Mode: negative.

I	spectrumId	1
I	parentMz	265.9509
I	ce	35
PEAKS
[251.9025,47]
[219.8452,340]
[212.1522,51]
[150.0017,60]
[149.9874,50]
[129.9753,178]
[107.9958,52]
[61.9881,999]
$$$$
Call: Likely salt cluster ion: C3H3NO9Na3-. Estimated probability 0.97. Eluted at 7.0 min.

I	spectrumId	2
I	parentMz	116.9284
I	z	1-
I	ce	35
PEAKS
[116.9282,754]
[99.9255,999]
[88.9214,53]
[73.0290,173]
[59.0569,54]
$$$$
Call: Reads as inorganic or metal-containing ion. Estimated probability 0.65. Eluted at 7.0 min.

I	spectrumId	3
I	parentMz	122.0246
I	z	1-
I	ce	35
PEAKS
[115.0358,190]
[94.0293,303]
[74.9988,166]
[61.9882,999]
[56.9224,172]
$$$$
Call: Best ion formula, uncertain: C6H4NO2-. This scan alone may not settle the call. Some main peaks are unassigned, so the spectrum may be mixed. Eluted at 7.0 min.

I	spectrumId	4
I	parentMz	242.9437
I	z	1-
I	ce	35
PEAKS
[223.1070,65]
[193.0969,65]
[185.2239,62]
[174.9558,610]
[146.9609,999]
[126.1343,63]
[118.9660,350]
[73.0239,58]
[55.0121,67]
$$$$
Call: Reads as inorganic or metal-containing ion. This scan alone may not settle the call. Estimated probability 0.78. Eluted at 7.0 min.

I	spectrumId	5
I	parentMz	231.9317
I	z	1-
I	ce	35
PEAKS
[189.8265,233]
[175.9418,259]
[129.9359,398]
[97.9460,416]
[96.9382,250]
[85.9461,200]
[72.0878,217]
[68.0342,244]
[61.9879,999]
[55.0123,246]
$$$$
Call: Reads as inorganic or metal-containing ion. Estimated probability 0.80. Eluted at 7.0 min.

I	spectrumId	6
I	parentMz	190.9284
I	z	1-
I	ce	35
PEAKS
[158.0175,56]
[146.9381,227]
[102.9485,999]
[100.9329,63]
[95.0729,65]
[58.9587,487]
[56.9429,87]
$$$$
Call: Reads as inorganic or metal-containing ion. Estimated probability 0.80. Eluted at 7.0 min.

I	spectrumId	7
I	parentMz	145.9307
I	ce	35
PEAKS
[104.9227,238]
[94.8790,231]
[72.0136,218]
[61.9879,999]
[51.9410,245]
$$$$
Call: Reads as inorganic or metal-containing ion. Estimated probability 0.65. Eluted at 7.0 min.

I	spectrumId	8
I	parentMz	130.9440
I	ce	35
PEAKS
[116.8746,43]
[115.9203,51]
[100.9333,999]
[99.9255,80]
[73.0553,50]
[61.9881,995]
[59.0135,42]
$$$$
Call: Reads as inorganic or metal-containing ion. Estimated probability 0.80. The spectrum may be mixed. Eluted at 7.0 min.

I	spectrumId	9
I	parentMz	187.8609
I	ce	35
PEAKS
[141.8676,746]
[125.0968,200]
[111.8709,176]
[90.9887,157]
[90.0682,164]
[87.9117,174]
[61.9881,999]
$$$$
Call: Reads as inorganic or metal-containing ion. This scan alone may not settle the call. Estimated probability 0.78. Eluted at 7.0 min.

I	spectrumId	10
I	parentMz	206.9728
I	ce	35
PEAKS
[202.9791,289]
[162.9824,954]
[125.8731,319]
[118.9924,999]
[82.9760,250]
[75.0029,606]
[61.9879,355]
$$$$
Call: Reads as inorganic or metal-containing ion. This scan alone may not settle the call. Estimated probability 0.78. Eluted at 7.0 min.

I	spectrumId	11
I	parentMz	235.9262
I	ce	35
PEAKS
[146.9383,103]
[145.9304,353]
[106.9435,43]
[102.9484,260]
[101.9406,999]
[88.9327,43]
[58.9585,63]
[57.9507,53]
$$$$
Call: Reads as inorganic or metal-containing ion. Estimated probability 0.80. Eluted at 7.0 min.

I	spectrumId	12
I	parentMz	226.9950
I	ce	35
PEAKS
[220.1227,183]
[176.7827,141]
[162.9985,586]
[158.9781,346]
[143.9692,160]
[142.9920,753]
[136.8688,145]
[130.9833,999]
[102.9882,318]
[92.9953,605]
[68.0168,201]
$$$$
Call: Best ion formula, uncertain: C5H2F7O2-. This spectrum alone may not be enough to confirm it. Some main peaks are unassigned, so the spectrum may be mixed. The spectrum may be mixed. Eluted at 7.0 min.

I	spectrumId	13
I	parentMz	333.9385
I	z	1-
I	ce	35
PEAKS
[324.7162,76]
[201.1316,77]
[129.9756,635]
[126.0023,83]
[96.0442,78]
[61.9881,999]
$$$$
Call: Likely salt cluster ion: C4NO7F6Na2-. This scan alone may not settle the call. Estimated probability 0.95. Eluted at 7.0 min.

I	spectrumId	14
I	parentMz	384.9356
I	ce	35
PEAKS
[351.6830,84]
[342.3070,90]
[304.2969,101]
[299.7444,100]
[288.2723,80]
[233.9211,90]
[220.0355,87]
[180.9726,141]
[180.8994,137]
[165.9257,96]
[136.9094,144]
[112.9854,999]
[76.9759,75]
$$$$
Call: Reads as inorganic or metal-containing ion. Estimated probability 0.80. Eluted at 7.0 min.

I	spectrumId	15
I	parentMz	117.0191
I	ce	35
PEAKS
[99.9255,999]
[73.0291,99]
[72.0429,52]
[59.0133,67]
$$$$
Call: Composition C4H5O4-; not identified further. Some main peaks are unassigned, so the spectrum may be mixed. The spectrum may be mixed. Eluted at 7.0 min.

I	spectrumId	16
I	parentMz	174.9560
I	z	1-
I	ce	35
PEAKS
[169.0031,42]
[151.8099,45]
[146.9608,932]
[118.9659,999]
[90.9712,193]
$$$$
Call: Likely calcium adduct ion: CaC3H3O6-. Estimated probability 0.89. Eluted at 7.0 min.

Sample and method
Organism or sample type: Vibrio cholerae
Acquired on: Thermo Fusion Orbitrap
Study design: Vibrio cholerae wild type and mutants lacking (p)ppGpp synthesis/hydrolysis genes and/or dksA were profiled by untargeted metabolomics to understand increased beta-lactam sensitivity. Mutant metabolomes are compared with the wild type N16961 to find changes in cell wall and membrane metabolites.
Strain: N16961 background
Method: rp neg
Material: bacterial cells
This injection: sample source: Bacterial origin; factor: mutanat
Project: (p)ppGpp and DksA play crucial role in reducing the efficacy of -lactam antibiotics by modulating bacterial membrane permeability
